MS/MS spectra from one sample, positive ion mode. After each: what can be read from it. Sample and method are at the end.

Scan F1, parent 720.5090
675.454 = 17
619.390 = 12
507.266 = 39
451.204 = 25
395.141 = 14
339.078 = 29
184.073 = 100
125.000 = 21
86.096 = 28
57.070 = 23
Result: By mass alone: 86.096 C5H12N+, 57.070 C4H9+. RT 274 s.

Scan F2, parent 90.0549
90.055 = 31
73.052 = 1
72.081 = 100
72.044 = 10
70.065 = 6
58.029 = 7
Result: The ion is C3H8NO2+. Much of the strong signal is not assigned to this ion. RT 281 s.

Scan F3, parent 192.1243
192.124 = 84 [C9H14N5+ precursor]
151.098 = 44 [C7H11N4+]
150.103 = 22 [C8H12N3+]
149.082 = 25 [C7H9N4+]
146.980 = 58
123.964 = 100
112.087 = 21 [C5H10N3+]
110.071 = 39 [C5H8N3+]
109.076 = 21 [C6H9N2+]
105.954 = 35
Result: Tentative composition C9H14N5+. RT 286 s.

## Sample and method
Species: Mus musculus
Instrument: Q Exactive
Preparation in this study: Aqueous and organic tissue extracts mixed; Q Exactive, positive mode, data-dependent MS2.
Material: oesophagus tissue
Method: Q Exactive, positive mode, ddMS2
Extract: aqueous and organic extracts mixed
Data set: Mice GIMap Oesophagus Positive
Accession: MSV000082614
